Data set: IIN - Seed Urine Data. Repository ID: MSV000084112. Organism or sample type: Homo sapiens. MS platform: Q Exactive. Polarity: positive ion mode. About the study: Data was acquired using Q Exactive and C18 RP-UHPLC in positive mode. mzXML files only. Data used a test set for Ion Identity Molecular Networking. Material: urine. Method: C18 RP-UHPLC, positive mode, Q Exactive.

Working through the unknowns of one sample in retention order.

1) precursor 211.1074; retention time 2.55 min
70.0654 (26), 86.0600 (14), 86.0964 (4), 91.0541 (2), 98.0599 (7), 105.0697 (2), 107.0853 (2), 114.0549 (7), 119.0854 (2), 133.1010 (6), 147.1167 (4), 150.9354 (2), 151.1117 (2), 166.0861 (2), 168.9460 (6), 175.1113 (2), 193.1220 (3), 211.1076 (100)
C10H15N2O3+; most likely C10H14N2O3 as [M+H]+. No structure assigned. Likely class: Carboxylic acids and derivatives. Estimated probability 0.89.
Peaks:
  70.0654 C4H8N+ (C6H7NO3 lost)
  86.0600 C4H8NO+ (C6H7NO2 lost)
  86.0964 C5H12N+ (C5H3NO3 lost)
  91.0541 C7H7+ (C3H8N2O3 lost)
  98.0599 C5H8NO+ (C5H7NO2 lost)
  105.0697 C8H9+ (C2H6N2O3 lost)
  107.0853 C8H11+ (C2H4N2O3 lost)
  114.0549 C5H8NO2+ (C5H7NO lost)
  119.0854 C9H11+ (CH4N2O3 lost)
  166.0861 C9H12NO2+ (CH3NO lost)
  211.1076 precursor
Possible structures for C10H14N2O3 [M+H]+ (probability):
  Cyclic-Pro-hyp, O=C1C2CC(O)CN2C(=O)C2CCCN12 (26%)
  Pelopurin A, O=C1C2CCCN2C(=O)C2(O)CCCN12 (4%)
  C=CCC1C(=O)N2CCCC2C(=O)N1O (3%)
  not listed (67%)

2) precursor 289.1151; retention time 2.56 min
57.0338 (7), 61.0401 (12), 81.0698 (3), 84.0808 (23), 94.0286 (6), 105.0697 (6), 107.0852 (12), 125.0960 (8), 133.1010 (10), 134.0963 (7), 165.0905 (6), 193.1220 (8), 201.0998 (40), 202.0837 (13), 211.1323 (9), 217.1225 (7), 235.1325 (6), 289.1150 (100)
Ion formula probably C13H18N2NaO4+. Estimated probability 0.61.
Peaks:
  57.0338 C3H5O+
  81.0698 C6H9+
  84.0808 C5H10N+
  94.0286 C5H4NO+ (C8H14NNaO3 lost)
  105.0697 C8H9+ (C5H9N2NaO4 lost)
  107.0852 C8H11+ (C5H7N2NaO4 lost)
  125.0960 C8H13O+ (C5H5N2NaO3 lost)
  133.1010 C10H13+ (C3H5N2NaO4 lost)
  134.0963 C9H12N+ (C4H6NNaO4 lost)
  165.0905 C10H13O2+ (C3H5N2NaO2 lost)
  193.1220 C12H17O2+ (CHN2NaO2 lost)
  201.0998 C10H14N2NaO+ (C3H4O3 lost)
  202.0837 C10H13NNaO2+ (C3H5NO2 lost)
  289.1150 precursor

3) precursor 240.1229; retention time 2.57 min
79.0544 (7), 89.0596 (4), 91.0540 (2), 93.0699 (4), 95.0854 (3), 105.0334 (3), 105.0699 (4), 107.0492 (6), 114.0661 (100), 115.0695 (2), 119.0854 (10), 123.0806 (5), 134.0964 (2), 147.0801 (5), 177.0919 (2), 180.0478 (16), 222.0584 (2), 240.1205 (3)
The ion is C12H18NO4+. This scan alone may not settle the call.

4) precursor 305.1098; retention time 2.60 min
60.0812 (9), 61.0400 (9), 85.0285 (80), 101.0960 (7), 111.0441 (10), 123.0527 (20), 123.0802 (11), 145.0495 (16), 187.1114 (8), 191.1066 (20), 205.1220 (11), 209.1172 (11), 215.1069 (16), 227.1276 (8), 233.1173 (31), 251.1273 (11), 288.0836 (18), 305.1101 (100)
C13H18N2NaO5+; most likely C13H18N2O5 as [M+Na]+. No structure assigned. Likely class: Carboxylic acids and derivatives. Estimated probability 0.76.
Peaks:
  60.0812 C3H10N+
  85.0285 C4H5O2+
  101.0960 C6H13O+
  111.0441 C6H7O2+ (C7H11N2NaO3 lost)
  123.0527 C4H8N2NaO+ (C9H10O4 lost)
  123.0802 C8H11O+ (C5H7N2NaO4 lost)
  145.0495 C6H9O4+ (C7H9N2NaO lost)
  191.1066 C12H15O2+ (CH3N2NaO3 lost)
  209.1172 C12H17O3+ (CHN2NaO2 lost)
  288.0836 C13H15NNaO5+ (NH3 lost)
  305.1101 precursor

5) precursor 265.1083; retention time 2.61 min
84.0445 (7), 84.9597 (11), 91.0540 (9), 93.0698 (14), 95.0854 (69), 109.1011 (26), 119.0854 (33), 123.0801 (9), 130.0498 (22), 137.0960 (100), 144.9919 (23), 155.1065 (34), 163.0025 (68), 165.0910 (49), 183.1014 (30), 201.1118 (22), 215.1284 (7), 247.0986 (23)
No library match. No formula scored well. Neutral losses: H2O to 247.0986. Small ions: 155.1065 C9H15O2+, 137.0960 C9H13O+, 119.0854 C9H11+, 109.1011 C8H13+, 95.0854 C7H11+, 93.0698 C7H9+, 91.0540 C7H7+, 84.0445 C4H6NO+.

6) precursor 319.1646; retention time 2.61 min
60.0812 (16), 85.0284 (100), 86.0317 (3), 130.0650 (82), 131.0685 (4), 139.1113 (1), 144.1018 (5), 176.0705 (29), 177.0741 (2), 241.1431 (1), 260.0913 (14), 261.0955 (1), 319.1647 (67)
Likely C[N+](C)(C)CC(CC(=O)[O-])OC(=O)Cc1c[nH]c2ccccc12 (C17H22N2O4, [M+H]+). Estimated probability 0.72.
Peaks:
  60.0812 C3H10N+ protonated trimethylamine
  85.0284 C4H5O2+ acylcarnitine marker
  130.0650 C9H8N+ indolylmethyl (quinolinium)
  144.1018 C7H14NO2+ (piece *C(CC(=O)[O-])C[N+](C)(C)C)
  176.0705 C10H10NO2+ (piece *OC(=O)Cc1c[nH]c2ccccc12)
  260.0913 C14H14NO4+ (C3H9N lost)
  319.1647 precursor
Possible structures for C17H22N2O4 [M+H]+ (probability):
  C[N+](C)(C)CC(CC(=O)[O-])OC(=O)Cc1c[nH]c2ccccc12 (72%)
  not listed (28%)

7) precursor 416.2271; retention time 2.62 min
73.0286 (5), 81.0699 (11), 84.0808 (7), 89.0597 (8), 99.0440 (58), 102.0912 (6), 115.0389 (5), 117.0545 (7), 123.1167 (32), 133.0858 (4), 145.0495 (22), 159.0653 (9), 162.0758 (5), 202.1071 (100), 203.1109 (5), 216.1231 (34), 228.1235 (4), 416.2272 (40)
Ion formula probably C20H34NO8+. Estimated probability 0.56.
Peaks:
  73.0286 C3H5O2+
  81.0699 C6H9+
  84.0808 C5H10N+
  89.0597 C4H9O2+
  99.0440 C5H7O2+
  102.0912 C5H12NO+
  115.0389 C5H7O3+
  117.0545 C5H9O3+
  123.1167 C9H15+
  133.0858 C6H13O3+
  145.0495 C6H9O4+
  159.0653 C7H11O4+
  162.0758 C6H12NO4+
  202.1071 C9H16NO4+
  216.1231 C10H18NO4+
  416.2272 precursor

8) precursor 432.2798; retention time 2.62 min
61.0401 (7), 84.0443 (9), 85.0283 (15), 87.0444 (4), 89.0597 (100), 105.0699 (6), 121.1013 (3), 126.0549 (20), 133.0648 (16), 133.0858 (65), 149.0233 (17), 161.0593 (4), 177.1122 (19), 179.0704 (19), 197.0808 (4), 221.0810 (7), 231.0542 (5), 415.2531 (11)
Ion formula probably C18H42NO10+. Likely class: Organooxygen compounds. Estimated probability 0.89.
Peaks:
  85.0283 C4H5O2+
  89.0597 C4H9O2+
  105.0699 C8H9+
  133.0648 C9H9O+
  133.0858 C6H13O3+
  149.0233 C8H5O3+
  161.0593 C10H9O2+
  177.1122 C8H17O4+
  179.0704 C10H11O3+
  197.0808 C10H13O4+
  221.0810 C12H13O4+
  415.2531 C18H39O10+ (NH3 lost)

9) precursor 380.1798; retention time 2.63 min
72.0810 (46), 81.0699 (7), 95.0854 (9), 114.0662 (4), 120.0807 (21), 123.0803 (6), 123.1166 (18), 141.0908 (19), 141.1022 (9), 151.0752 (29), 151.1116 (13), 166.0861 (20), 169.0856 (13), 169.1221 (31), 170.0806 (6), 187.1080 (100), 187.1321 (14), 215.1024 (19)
[M+H]+ of C18H25N3O6; a weak lead is Asp-Val-Phe, CC(C)C(NC(=O)C(N)CC(=O)O)C(=O)NC(Cc1ccccc1)C(=O)O or something close to it. Estimated probability 0.52.
Peaks:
  72.0810 C4H10N+
  81.0699 C6H9+
  95.0854 C7H11+
  114.0662 C4H8N3O+
  120.0807 C8H10N+
  123.0803 C8H11O+
  123.1166 C9H15+
  141.0908 C8H13O2+
  141.1022 C7H13N2O+
  151.0752 C9H11O2+
  151.1116 C10H15O+
  166.0861 C9H12NO2+
  169.0856 C9H13O3+
  169.1221 C10H17O2+
  170.0806 C8H12NO3+
  187.1080 C8H15N2O3+ (C10H11NO3 lost)
  187.1321 C10H19O3+ (C8H7N3O3 lost)
  215.1024 C9H15N2O4+ (C9H11NO2 lost)
Possible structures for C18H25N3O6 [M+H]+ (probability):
  Asp-Val-Phe, CC(C)C(NC(=O)C(N)CC(=O)O)C(=O)NC(Cc1ccccc1)C(=O)O (29%)
  not listed (71%)

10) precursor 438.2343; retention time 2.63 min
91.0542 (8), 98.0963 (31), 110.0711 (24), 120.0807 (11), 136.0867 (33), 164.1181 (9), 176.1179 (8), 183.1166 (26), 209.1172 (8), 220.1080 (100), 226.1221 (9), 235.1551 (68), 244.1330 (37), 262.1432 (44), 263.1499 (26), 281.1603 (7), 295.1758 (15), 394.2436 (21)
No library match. Ranked ion formulas (unconfirmed): C20H32N5O6+, score 0.21. Neutral losses: CO2 to 394.2436, C8H13NO5 to 235.1551. Small ions: 164.1181 C9H14N3+, 136.0867 C7H10N3+, 120.0807 C8H10N+, 110.0711 C5H8N3+, 98.0963 C6H12N+, 91.0542 C7H7+.

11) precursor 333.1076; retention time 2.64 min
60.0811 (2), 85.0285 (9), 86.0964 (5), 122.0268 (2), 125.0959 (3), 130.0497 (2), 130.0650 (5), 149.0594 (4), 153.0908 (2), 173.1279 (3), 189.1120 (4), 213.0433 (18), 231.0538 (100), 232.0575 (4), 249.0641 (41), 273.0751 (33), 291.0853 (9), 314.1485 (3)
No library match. No formula scored well. Small ions: 86.0964 C5H12N+, 85.0285 C4H5O2+.

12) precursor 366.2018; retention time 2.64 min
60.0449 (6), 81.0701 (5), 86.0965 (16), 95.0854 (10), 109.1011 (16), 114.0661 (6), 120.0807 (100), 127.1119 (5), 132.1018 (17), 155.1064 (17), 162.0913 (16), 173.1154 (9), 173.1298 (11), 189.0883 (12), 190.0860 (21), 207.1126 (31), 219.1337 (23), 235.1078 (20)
C18H28N3O5+; most likely C18H27N3O5 as [M+H]+. No structure assigned. Likely class: Polypeptides. Estimated probability 0.95.
Peaks:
  60.0449 C2H6NO+
  81.0701 C6H9+
  86.0965 C5H12N+
  95.0854 C7H11+
  109.1011 C8H13+
  114.0661 C4H8N3O+
  120.0807 C8H10N+
  127.1119 C8H15O+
  132.1018 C6H14NO2+
  155.1064 C9H15O2+
  162.0913 C10H12NO+
  190.0860 C11H12NO2+ (C7H16N2O3 lost)
  207.1126 C11H15N2O2+ (C7H13NO3 lost)
  219.1337 C9H19N2O4+ (C9H9NO lost)
  235.1078 C12H15N2O3+ (C6H13NO2 lost)
Possible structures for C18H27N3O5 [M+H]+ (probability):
  Phe-Ser-Leu, CC(C)CC(NC(=O)C(CO)NC(=O)C(N)Cc1ccccc1)C(=O)O (30%)
  Phe-Ser-Ile, CCC(C)C(NC(=O)C(CO)NC(=O)C(N)Cc1ccccc1)C(=O)O (7%)
  not listed (63%)

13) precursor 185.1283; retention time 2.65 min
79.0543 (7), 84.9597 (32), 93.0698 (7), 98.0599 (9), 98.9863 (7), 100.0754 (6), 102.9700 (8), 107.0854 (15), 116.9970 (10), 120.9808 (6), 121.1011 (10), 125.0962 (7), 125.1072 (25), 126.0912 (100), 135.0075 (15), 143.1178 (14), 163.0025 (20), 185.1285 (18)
C9H17N2O2+; most likely C9H16N2O2 as [M+H]+. No structure assigned. Estimated probability 0.75.
Peaks:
  79.0543 C6H7+ (C3H10N2O2 lost)
  93.0698 C7H9+ (C2H8N2O2 lost)
  98.0599 C5H8NO+ (C4H9NO lost)
  100.0754 C5H10NO+ (C4H7NO lost)
  107.0854 C8H11+ (CH6N2O2 lost)
  125.0962 C8H13O+ (CH4N2O lost)
  125.1072 C7H13N2+ (C2H4O2 lost)
  126.0912 C7H12NO+ (C2H5NO lost)
  143.1178 C7H15N2O+ (C2H2O lost)
  185.1285 precursor
Possible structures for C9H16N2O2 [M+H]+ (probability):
  N-[3-(2-oxopyrrolidin-1-yl)propyl]acetamide, CC(=O)NCCCN1CCCC1=O (46%)
  not listed (54%)

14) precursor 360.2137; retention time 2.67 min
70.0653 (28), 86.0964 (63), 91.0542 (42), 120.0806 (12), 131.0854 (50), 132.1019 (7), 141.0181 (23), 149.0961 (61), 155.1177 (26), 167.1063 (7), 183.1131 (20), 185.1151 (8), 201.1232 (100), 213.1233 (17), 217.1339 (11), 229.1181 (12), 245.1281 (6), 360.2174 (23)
[M+H]+ of C16H29N3O6; a weak lead is Asp-Ile-Ile, CCC(C)C(NC(=O)C(NC(=O)C(N)CC(=O)O)C(C)CC)C(=O)O or something close to it. Estimated probability 0.51.
Peaks:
  70.0653 C4H8N+
  86.0964 C5H12N+
  91.0542 C7H7+
  120.0806 C8H10N+
  131.0854 C10H11+
  132.1019 C6H14NO2+
  141.0181 C6H5O4+
  149.0961 C10H13O+
  155.1177 C8H15N2O+
  167.1063 C10H15O2+ (C6H15N3O4 lost)
  183.1131 C9H15N2O2+ (C7H15NO4 lost)
  201.1232 C9H17N2O3+ (C7H13NO3 lost)
  213.1233 C10H17N2O3+ (C6H13NO3 lost)
  217.1339 C13H17N2O+ (C3H13NO5 lost)
  229.1181 C10H17N2O4+ (C6H13NO2 lost)
  245.1281 C14H17N2O2+ (C2H13NO4 lost)

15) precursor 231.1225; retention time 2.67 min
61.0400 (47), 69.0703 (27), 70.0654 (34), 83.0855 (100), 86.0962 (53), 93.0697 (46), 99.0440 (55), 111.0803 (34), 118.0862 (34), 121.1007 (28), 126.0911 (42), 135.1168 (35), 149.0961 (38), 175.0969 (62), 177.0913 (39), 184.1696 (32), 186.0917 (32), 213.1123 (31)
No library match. No formula scored well. Neutral losses: H2O to 213.1123, 3 H2O to 177.0913, C6H10O5 to 69.0703. Small ions: 126.0911 C7H12NO+, 121.1007 C9H13+, 111.0803 C7H11O+, 99.0440 C5H7O2+, 93.0697 C7H9+, 86.0962 C5H12N+, 83.0855 C6H11+, 70.0654 C4H8N+, 69.0703 C5H9+.

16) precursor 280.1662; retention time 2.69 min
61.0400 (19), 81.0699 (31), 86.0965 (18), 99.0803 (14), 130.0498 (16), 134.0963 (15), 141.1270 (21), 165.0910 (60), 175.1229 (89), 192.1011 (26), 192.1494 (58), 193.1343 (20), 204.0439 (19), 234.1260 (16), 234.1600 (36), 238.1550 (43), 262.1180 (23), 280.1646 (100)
Ion formula probably C14H22N3O3+. This scan alone may not settle the call. Estimated probability 0.75.
Peaks:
  81.0699 C6H9+ (C8H13N3O3 lost)
  86.0965 C5H12N+ (C9H10N2O3 lost)
  99.0803 C6H11O+ (C8H11N3O2 lost)
  130.0498 C5H8NO3+ (C9H14N2 lost)
  134.0963 C9H12N+ (C5H10N2O3 lost)
  141.1270 C9H17O+ (C5H5N3O2 lost)
  165.0910 C10H13O2+ (C4H9N3O lost)
  175.1229 C11H15N2+ (C3H7NO3 lost)
  192.1011 C11H14NO2+ (C3H8N2O lost)
  192.1494 C11H18N3+ (C3H4O3 lost)
  193.1343 C11H17N2O+ (C3H5NO2 lost)
  234.1600 C13H20N3O+ (CH2O2 lost)
  238.1550 C12H20N3O2+ (C2H2O lost)
  280.1646 precursor

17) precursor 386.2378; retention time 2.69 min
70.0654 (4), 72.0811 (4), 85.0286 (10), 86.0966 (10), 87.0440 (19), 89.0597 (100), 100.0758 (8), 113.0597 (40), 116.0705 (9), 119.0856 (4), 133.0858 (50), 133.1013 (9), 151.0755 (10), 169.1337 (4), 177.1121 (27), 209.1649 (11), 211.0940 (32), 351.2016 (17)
C16H36NO9+; most likely C16H32O9 as [M+NH4]+. No structure assigned. Estimated probability 0.79.
Peaks:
  85.0286 C4H5O2+
  87.0440 C4H7O2+
  89.0597 C4H9O2+
  113.0597 C6H9O2+
  133.0858 C6H13O3+
  133.1013 C10H13+
  151.0755 C9H11O2+
  177.1121 C8H17O4+
  351.2016 C16H31O8+ (H2O + NH3 lost)

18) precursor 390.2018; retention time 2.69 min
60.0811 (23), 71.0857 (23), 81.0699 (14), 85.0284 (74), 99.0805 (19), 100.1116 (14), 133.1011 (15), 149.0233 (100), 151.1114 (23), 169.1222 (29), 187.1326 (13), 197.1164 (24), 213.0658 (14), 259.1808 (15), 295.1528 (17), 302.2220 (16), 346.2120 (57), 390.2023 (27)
Ion formula probably C20H28N3O5+. Estimated probability 0.57.
Peaks:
  60.0811 C3H10N+
  71.0857 C5H11+
  81.0699 C6H9+
  85.0284 C4H5O2+
  99.0805 C6H11O+
  100.1116 C6H14N+
  133.1011 C10H13+
  149.0233 C8H5O3+
  151.1114 C10H15O+
  169.1222 C10H17O2+
  187.1326 C10H19O3+
  197.1164 C11H17O3+ (C9H11N3O2 lost)
  213.0658 C12H9N2O2+ (C8H19NO3 lost)
  259.1808 C16H23N2O+ (C4H5NO4 lost)
  302.2220 C18H28N3O+ (C2O4 lost)
  346.2120 C19H28N3O3+ (CO2 lost)
  390.2023 precursor

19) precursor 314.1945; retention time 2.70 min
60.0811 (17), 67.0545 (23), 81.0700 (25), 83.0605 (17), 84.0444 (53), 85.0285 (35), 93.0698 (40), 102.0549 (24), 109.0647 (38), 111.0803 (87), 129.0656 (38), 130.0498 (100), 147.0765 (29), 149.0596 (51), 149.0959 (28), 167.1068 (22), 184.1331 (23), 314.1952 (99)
Ion formula probably C16H28NO5+. Estimated probability 0.64.
Peaks:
  60.0811 C3H10N+
  67.0545 C5H7+
  81.0700 C6H9+
  84.0444 C4H6NO+
  85.0285 C4H5O2+
  93.0698 C7H9+
  102.0549 C4H8NO2+
  109.0647 C7H9O+
  111.0803 C7H11O+
  130.0498 C5H8NO3+ (C11H20O2 lost)
  149.0596 C9H9O2+ (C7H19NO3 lost)
  149.0959 C10H13O+ (C6H15NO4 lost)
  167.1068 C10H15O2+ (C6H13NO3 lost)
  184.1331 C10H18NO2+ (C6H10O3 lost)
  314.1952 precursor

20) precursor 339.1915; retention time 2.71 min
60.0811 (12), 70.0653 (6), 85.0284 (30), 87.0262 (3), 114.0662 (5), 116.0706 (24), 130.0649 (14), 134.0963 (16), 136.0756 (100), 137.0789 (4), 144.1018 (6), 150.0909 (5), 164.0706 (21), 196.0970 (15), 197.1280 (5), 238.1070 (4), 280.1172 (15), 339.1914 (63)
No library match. Ranked ion formulas (unconfirmed): C17H27N2O5+, score 0.36. Neutral losses: C3H9N to 280.1172. Small ions: 144.1018 C7H14NO2+, 136.0756 C8H10NO+, 134.0963 C9H12N+, 130.0649 C9H8N+, 116.0706 C5H10NO2+, 85.0284 C4H5O2+, 70.0653 C4H8N+, 60.0811 C3H10N+.

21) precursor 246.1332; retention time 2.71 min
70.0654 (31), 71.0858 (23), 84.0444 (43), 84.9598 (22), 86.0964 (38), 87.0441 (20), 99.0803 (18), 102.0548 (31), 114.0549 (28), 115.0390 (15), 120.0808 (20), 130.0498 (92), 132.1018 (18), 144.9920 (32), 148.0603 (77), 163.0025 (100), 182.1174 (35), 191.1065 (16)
Tentatively Glu-C6:0, CCCCCC(=O)NC(CCC(=O)O)C(=O)O (C11H19NO5, [M+H]+). Likely class: Carboxylic acids and derivatives. Estimated probability 0.57.
Peaks:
  70.0654 C4H8N+ (C7H12O5 lost)
  71.0858 C5H11+ (C6H9NO5 lost)
  84.0444 C4H6NO+ (C7H14O4 lost)
  86.0964 C5H12N+ (C6H8O5 lost)
  87.0441 C4H7O2+ (C7H13NO3 lost)
  99.0803 C6H11O+ (C5H9NO4 lost)
  102.0548 C4H8NO2+ (C7H12O3 lost)
  114.0549 C5H8NO2+ (C6H12O3 lost)
  115.0390 C5H7O3+ (C6H13NO2 lost)
  120.0808 C8H10N+ (C3H10O5 lost)
  130.0498 C5H8NO3+ (C6H12O2 lost)
  132.1018 C6H14NO2+ (C5H6O3 lost)
  148.0603 C5H10NO4+ (C6H10O lost)
  182.1174 C10H16NO2+ (CH2O2 + H2O lost)
Possible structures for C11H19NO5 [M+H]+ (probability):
  Glu-C6:0, CCCCCC(=O)NC(CCC(=O)O)C(=O)O (57%)
  not listed (43%)

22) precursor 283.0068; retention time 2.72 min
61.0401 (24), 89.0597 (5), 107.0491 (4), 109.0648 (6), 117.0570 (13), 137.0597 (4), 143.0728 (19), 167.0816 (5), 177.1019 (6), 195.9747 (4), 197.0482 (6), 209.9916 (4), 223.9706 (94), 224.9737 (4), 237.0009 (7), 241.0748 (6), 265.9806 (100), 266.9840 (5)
[M+H]+ of C11H11BrN2O2; a weak lead is 5-Bromo-tryptophan, NC(Cc1c[nH]c2ccc(Br)cc12)C(=O)O or something close to it. Likely class: Indoles and derivatives. Estimated probability 0.51.
Peaks:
  109.0648 C7H9O+ (C4H3BrN2O lost)
  117.0570 C8H7N+•
  137.0597 C8H9O2+ (C3H3BrN2 lost)
  143.0728 C10H9N+•
  167.0816 C8H11N2O2+ (C3HBr lost)
  209.9916 C9H9BrN+ (C2H3NO2 lost)
  223.9706 C9H7BrNO+ (C2H5NO lost)
  265.9806 C11H9BrNO2+ (NH3 lost)
Possible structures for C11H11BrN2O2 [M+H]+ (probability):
  5-Bromo-tryptophan, NC(Cc1c[nH]c2ccc(Br)cc12)C(=O)O (22%)
  2-amino-3-(6-bromo-1H-indol-3-yl)propanoic acid, NC(Cc1c[nH]c2cc(Br)ccc12)C(=O)O (18%)
  not listed (60%)

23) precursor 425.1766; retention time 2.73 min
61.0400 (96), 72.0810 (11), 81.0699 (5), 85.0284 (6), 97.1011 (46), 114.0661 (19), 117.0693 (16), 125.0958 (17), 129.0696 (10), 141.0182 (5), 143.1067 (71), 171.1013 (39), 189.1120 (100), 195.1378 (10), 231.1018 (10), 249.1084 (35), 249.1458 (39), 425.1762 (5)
C19H30NaO9+; most likely C19H30O9 as [M+Na]+. No structure assigned. This scan alone may not settle the call. Estimated probability 0.82.
Peaks:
  81.0699 C6H9+
  85.0284 C4H5O2+
  97.1011 C7H13+
  117.0693 C9H9+
  125.0958 C8H13O+
  129.0696 C10H9+
  141.0182 C6H5O4+
  143.1067 C8H15O2+
  171.1013 C9H15O3+
  189.1120 C9H17O4+
  195.1378 C12H19O2+
  231.1018 C14H15O3+ (C5H15NaO6 lost)
  249.1458 C13H22NaO3+ (C6H8O6 lost)
  425.1762 precursor

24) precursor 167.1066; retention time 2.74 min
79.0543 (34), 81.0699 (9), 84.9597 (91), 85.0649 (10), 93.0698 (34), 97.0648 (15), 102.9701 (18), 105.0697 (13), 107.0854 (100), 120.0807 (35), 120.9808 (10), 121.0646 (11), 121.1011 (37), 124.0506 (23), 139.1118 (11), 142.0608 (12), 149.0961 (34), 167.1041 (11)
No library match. No formula scored well. Neutral losses: H2O to 149.0961, CH2O2 to 121.1011, C2H6O to 121.0646, C2H4O2 to 107.0854. Small ions: 149.0961 C10H13O+, 139.1118 C9H15O+, 124.0506 C5H6N3O+, 121.1011 C9H13+, 121.0646 C8H9O+, 120.0807 C8H10N+, 107.0854 C8H11+, 105.0697 C8H9+, 97.0648 C6H9O+, 93.0698 C7H9+, 85.0649 C5H9O+, 81.0699 C6H9+, 79.0543 C6H7+.

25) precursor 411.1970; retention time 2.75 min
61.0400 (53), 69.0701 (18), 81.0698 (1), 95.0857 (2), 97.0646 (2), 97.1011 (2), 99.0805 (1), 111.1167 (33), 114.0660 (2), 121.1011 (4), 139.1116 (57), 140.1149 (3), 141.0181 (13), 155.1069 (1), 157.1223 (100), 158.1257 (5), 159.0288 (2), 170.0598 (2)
Ion formula probably C19H32NaO8+. This ion alone may not settle the call. Estimated probability 0.64.
Peaks:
  69.0701 C5H9+
  111.1167 C8H15+
  139.1116 C9H15O+
  141.0181 C6H5O4+
  157.1223 C9H17O2+
